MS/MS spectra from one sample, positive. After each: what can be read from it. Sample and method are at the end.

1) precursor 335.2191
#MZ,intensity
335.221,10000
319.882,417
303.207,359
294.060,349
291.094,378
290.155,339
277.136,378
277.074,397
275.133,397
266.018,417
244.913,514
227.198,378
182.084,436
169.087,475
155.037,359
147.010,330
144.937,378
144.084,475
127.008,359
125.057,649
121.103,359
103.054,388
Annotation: Composition C18H32NaO4+; not identified further. Another ion of the same compound would help confirm this. tR 3.9 min.

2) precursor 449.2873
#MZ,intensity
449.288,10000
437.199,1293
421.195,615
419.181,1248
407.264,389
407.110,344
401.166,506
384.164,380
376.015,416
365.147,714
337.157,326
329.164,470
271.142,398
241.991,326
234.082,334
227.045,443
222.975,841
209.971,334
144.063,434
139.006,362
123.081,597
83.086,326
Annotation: Low-mass fragments fit 83.086 C6H11+. No formula scored well. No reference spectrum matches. tR 5.1 min.

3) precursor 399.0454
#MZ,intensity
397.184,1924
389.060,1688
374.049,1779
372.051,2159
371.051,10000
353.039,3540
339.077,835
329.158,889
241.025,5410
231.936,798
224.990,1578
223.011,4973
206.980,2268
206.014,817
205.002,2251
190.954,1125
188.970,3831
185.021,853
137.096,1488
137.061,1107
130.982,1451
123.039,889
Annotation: Mass differences fit CO to 371.051, CH2O2 to 353.039. No formula scored well. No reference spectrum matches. tR 4.6 min.

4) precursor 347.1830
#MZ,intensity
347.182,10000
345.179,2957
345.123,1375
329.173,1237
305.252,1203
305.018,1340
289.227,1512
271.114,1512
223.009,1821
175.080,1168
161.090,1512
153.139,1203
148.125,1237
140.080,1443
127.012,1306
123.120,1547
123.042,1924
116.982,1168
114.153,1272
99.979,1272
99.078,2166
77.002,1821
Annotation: Mass differences fit H2O to 329.173. Low-mass fragments fit 153.139 C9H17N2+. No formula scored well. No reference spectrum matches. tR 4.6 min.

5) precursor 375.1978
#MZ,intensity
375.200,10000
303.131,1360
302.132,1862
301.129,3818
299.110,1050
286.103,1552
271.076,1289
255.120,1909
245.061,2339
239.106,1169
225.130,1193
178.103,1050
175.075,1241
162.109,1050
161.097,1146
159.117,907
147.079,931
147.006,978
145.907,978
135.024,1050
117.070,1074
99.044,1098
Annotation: Low-mass fragments fit 159.117 C12H15+, 117.070 C9H9+. No formula scored well. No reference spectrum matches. tR 6.2 min.

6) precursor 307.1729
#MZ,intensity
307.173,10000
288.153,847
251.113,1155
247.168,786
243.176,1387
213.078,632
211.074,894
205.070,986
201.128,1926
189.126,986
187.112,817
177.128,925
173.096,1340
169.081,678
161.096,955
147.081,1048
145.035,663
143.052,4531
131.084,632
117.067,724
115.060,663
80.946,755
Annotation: Formula candidates: C18H27O2S+, score 0.23. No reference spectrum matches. tR 3.9 min.

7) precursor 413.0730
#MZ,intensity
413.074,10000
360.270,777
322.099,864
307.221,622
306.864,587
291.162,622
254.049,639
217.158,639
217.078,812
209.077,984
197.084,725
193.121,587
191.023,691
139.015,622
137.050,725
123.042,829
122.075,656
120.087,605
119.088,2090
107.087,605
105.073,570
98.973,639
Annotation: No formula scored well. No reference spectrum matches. tR 4.4 min.

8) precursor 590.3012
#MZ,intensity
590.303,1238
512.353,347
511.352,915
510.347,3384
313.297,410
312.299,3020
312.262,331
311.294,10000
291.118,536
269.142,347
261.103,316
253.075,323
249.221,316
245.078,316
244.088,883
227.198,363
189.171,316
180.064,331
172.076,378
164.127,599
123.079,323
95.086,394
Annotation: Best ion formula, uncertain: C25H52NO10S2+. tR 6.1 min.
Fragment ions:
  590.303 C25H52NO10S2+ (precursor)
  510.347 C25H52NO7S+ (loss of SO3)
  311.294 C20H39O2+
Structure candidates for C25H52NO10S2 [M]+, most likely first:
  CCCCCCCCCCCCCCCCCC(=O)OCC[N+](C)(CCOS(=O)(=O)O)CCOS(=O)(=O)O (in silico) (0.16)
  something else (0.84)

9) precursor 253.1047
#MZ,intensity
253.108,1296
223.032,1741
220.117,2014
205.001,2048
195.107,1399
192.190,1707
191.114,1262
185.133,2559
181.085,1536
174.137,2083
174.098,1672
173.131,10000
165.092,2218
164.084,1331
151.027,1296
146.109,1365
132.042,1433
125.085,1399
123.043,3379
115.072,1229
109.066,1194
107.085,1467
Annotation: Low-mass fragments fit 107.085 C8H11+. No formula scored well. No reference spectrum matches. tR 5.6 min.

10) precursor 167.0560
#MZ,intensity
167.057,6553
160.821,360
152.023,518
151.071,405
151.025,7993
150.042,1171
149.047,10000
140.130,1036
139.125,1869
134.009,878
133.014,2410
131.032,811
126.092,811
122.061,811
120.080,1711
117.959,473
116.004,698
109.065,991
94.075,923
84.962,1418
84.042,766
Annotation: No formula scored well. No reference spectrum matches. tR 6.3 min.

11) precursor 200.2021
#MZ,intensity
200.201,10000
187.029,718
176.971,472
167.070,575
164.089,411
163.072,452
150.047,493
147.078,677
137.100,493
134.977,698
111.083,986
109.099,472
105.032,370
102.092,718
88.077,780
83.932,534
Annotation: Best ion formula, uncertain: C12H26NO+. A better scan would help confirm this. tR 4.6 min.

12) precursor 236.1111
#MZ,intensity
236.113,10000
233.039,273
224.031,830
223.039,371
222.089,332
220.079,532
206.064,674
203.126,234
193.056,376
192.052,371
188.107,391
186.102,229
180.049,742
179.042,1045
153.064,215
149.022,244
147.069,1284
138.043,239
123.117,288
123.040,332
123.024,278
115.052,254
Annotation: Mass differences fit CH4S to 188.107, C4H8 to 180.049. Low-mass fragments fit 123.117 C9H15+. No formula scored well. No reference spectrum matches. tR 4.3 min.

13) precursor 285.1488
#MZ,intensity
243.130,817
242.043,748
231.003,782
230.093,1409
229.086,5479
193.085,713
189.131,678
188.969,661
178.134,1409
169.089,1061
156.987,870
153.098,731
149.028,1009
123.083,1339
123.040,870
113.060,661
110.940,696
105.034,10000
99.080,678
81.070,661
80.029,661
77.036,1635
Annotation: Best ion formula, uncertain: C18H21O3+. tR 5.3 min.
Fragment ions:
  229.086 C14H13O3+ (loss of C4H8)
  193.085 C11H13O3+ (loss of C7H8)
  113.060 C6H9O2+ (loss of C12H12O)
  105.034 C7H5O+ (loss of C11H16O2)
  99.080 C6H11O+ (loss of C12H10O2)
  81.070 C6H9+

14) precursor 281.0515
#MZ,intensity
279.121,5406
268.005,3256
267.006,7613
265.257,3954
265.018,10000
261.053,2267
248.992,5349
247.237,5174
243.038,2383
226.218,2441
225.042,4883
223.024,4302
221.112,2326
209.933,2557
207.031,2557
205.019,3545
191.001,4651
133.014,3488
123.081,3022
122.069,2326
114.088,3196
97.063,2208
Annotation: No formula scored well. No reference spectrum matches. tR 6.5 min.

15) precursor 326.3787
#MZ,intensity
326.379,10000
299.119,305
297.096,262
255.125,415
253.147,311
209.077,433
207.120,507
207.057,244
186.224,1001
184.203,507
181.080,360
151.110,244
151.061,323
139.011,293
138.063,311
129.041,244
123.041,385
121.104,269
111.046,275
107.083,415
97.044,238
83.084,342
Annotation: Best ion formula, uncertain: C22H48N+. tR 5.9 min.

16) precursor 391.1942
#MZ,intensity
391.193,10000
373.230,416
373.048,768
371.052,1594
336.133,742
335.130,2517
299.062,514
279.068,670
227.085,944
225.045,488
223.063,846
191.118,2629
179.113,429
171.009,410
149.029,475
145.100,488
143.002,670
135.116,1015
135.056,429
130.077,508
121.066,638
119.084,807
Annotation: Mass differences fit C4H8 to 335.130. Low-mass fragments fit 135.116 C10H15+. No formula scored well. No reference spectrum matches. tR 4.8 min.

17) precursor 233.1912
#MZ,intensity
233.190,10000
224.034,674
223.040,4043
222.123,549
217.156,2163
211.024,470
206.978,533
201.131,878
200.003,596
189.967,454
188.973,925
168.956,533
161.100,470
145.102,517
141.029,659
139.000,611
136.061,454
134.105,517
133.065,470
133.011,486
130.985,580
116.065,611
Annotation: Low-mass fragments fit 145.102 C11H13+. No formula scored well. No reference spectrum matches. tR 5.6 min.

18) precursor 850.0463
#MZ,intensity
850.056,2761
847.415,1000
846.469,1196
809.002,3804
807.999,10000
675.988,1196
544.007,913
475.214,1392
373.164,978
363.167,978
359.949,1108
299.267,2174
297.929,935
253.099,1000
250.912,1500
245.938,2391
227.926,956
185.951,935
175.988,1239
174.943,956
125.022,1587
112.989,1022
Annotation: Mass differences fit C3H6 to 807.999. No formula scored well. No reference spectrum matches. tR 5.9 min.

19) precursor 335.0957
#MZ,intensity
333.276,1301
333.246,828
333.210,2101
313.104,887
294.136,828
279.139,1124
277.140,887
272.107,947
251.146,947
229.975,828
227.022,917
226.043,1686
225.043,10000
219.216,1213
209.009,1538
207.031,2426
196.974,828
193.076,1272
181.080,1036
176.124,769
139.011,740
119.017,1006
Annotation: Likely siloxane background ion. A better scan would help confirm this. tR 6.5 min.

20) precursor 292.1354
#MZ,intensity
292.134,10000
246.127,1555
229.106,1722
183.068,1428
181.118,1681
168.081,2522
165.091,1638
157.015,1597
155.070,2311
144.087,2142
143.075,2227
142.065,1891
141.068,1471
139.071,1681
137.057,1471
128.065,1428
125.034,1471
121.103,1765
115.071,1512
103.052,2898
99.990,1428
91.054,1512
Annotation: Best ion formula, uncertain: C19H18NO2+. A better scan would help confirm this. Some main peaks are unassigned, so the spectrum may be mixed. tR 4.3 min.

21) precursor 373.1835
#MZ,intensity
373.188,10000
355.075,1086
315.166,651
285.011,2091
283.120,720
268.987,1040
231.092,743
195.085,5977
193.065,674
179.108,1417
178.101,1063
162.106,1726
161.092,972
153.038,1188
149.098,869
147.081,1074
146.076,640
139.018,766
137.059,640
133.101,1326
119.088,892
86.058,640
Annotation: Low-mass fragments fit 161.092 C6H13N2O3+, 133.101 C10H13+. No formula scored well. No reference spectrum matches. tR 6.0 min.

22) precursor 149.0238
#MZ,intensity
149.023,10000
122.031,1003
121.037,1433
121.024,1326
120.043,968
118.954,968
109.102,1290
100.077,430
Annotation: Best ion formula, uncertain: C8H5O3+. tR 5.4 min.

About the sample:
Species: Eggerthella lenta
Acquired on: maXis
Preparation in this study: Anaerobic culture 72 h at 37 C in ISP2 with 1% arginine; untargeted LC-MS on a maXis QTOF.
Method: maXis
Strain: 14A
Time: 72 h
Setting: anaerobic, 37 C
Medium: ISP2 with 1% arginine
Data set: UCSF E lenta cultures of 30 isolates
